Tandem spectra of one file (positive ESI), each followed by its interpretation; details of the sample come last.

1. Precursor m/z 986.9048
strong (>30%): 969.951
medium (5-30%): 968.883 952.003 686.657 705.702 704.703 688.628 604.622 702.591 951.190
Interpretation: Ion formula probably C63H120NO6+. Retention 4304 s.

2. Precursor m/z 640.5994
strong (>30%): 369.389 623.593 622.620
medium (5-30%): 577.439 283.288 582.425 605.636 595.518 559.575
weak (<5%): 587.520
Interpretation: Ion formula probably C43H78NO2+. This scan alone may not settle the call. Much of the strong signal is not assigned to this ion. Retention 4306 s.

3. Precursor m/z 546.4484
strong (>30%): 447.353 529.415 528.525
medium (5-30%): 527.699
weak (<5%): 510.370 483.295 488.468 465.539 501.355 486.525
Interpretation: Ion formula probably C34H60NO4+. This scan alone may not settle the call. Retention 4309 s.

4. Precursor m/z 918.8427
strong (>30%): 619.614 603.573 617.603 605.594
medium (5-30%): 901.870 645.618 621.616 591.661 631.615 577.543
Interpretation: Ion formula probably C58H112NO6+. This scan alone may not settle the call. Retention 4311 s.

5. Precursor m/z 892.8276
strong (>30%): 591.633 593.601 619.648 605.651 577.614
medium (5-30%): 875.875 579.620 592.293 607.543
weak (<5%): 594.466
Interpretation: Ion formula probably C56H110NO6+. Retention 4311 s.

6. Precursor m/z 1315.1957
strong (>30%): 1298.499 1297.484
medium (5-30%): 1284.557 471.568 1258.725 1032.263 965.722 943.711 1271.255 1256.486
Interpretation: Ion formula probably C90H156NO4+. Another ion of the same compound would help confirm this. Much of the strong signal is not assigned to this ion. Retention 4312 s.

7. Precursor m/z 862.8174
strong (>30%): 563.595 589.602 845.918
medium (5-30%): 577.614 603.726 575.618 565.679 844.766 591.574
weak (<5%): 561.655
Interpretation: Ion formula probably C55H108NO5+. This scan alone may not settle the call. Retention 4314 s.

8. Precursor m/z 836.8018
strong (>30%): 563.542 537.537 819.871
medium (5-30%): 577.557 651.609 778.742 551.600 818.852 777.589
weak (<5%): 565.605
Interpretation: Ion formula probably C53H106NO5+. Retention 4314 s.

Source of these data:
Source: Mus musculus
Acquired on: LTQ Orbitrap Velos
Study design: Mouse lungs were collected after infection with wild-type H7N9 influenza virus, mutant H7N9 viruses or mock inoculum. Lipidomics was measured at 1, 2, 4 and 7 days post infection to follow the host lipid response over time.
Material: lung
Time: 1 days
Method: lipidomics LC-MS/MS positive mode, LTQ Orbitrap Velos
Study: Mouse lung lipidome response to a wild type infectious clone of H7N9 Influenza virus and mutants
Tags: omics, lipidomics, H7N9
